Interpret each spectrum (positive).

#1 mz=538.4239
104.1070 (100)(C5H14NO+)  184.0734 (51)  86.0964 (41)(C5H12N+)  60.0807 (18)(C3H10N+)  124.9997 (16)(C2H6O4P+)  105.1105 (10)  166.0630 (10)(C5H13NO3P+)  57.0694 (5)(C4H9+)  85.1007 (4)(C6H13+)
Ion C28H61NO6P+, likely [M+H]+ of C28H60NO6P; structure open. Class: Glycerophospholipids. Estimated probability 0.87. Retention time: 312 s.

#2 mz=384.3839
98.0959 (100)(C6H12N+)  84.0807 (68)(C5H10N+)  86.0965 (65)(C5H12N+)  126.0906 (61)(C7H12NO+)  69.0700 (57)(C5H9+)  67.0541 (50)(C5H7+)  55.0545 (43)(C4H7+)  57.0696 (35)(C4H9+)  83.0854 (32)(C6H11+)  294.3158 (30)(C20H40N+)  81.0691 (29)(C6H9+)  310.3123 (27)  95.0851 (27)(C7H11+)  292.2992 (25)  110.0954 (17)(C7H12N+)  338.3424 (17)(C22H44NO+)  71.0485 (13)(C4H7O+)  70.0735 (13)
Ion C24H50NO2+, likely [M+H]+ of C24H49NO2; structure open. Estimated probability 0.82. Retention time: 271 s.

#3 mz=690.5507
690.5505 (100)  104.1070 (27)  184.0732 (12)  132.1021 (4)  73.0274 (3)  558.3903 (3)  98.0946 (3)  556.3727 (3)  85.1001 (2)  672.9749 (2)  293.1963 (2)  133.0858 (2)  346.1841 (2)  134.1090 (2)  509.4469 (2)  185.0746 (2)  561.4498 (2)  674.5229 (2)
Candidate ion formulas, none certain: C38H76NO9+ (67% of fragment height). If right, neutral C38H75NO9, [M+H]+. Under C38H76NO9+: fragment formulas: 561.4498 C35H61O5+, 346.1841 C16H28NO7+, 293.1963 C14H29O6+, 132.1021 C6H14NO2+, 104.1070 C5H14NO+, 85.1001 C6H13+, 73.0274 C3H5O2+. Retention time: 316 s.

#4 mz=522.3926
86.0964 (100)(C5H12N+)  104.1069 (80)(C5H14NO+)  60.0808 (46)(C3H10N+)  124.9996 (40)(C2H6O4P+)  98.0958 (28)(C6H12N+)  98.9838 (23)(H4O4P+)  71.0729 (16)  116.1060 (9)(C6H14NO+)  58.0651 (9)(C3H8N+)  184.0731 (9)  57.0702 (8)(C4H9+)  87.0994 (8)  166.0623 (7)(C5H13NO3P+)  55.0547 (7)(C4H7+)  105.1096 (6)  69.0701 (4)(C5H9+)
Probably LPC O-19:1, C27H56NO6P, as [M+H]+. Estimated probability 0.88. Retention time: 272 s.

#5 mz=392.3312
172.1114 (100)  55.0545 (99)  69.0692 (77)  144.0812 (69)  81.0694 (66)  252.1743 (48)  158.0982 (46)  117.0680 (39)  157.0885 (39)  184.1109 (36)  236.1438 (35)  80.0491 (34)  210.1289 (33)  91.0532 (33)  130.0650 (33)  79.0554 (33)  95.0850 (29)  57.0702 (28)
Candidate ion formulas, none certain: C28H42N+ (82% of fragment height). Under C28H42N+: peaks explained: 252.1743 C18H22N+, 236.1438 C17H18N+, 184.1109 C13H14N+, 172.1114 C12H14N+, 144.0812 C10H10N+, 130.0650 C9H8N+, 95.0850 C7H11+, 91.0532 C7H7+, 81.0694 C6H9+, 80.0491 C5H6N+, 69.0692 C5H9+, 57.0702 C4H9+, 55.0545 C4H7+. Retention time: 315 s.

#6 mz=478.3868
419.3129 (100)(C24H44NaO4+)  420.3151 (28)  107.0100 (11)(C4H4NaO2+)  478.3842 (10)(C27H53NNaO4+ precursor)  100.1114 (7)(C6H14N+)  421.3162 (6)  301.1549 (4)  438.2620 (4)  184.0722 (4)
Tentatively the lipid CAR 20:0 (C27H53NO4, [M+Na]+). This ion alone may not settle the call. Estimated probability 0.64. Retention time: 290 s.

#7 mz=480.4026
480.4026 (100)(C29H54NO4+ precursor)  174.1488 (25)(C9H20NO2+)  104.1069 (7)(C5H14NO+)  59.0485 (3)(C3H7O+)  106.0509 (2)  68.0584 (2)  378.3460 (2)  418.7690 (2)  156.1386 (2)(C9H18NO+)  175.1496 (2)  358.3088 (2)  441.7995 (2)  71.0841 (2)  395.1140 (1)  396.2243 (1)  85.0272 (1)(C4H5O2+)  103.0366 (1)  463.3018 (1)
Best ion formula, uncertain: C29H54NO4+. This scan alone may not settle the call. Estimated probability 0.86. Retention time: 316 s.

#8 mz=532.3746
104.1067 (100)(C5H14NO+)  86.0965 (58)(C5H12N+)  60.0809 (16)(C3H10N+)  71.0730 (12)  105.1104 (8)  87.0994 (8)  57.0706 (5)(C4H9+)
Probably LPC O-18:0, C26H56NO6P, as [M+Na]+. Estimated probability 0.75. Retention time: 268 s.

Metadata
Species: Tunicata
Acquired on: 6545 Q-TOF LC/MS
Preparation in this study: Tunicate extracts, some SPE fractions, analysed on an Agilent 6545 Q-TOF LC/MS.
Material: tunicate
Method: Agilent 6545 Q-TOF LC/MS
Title: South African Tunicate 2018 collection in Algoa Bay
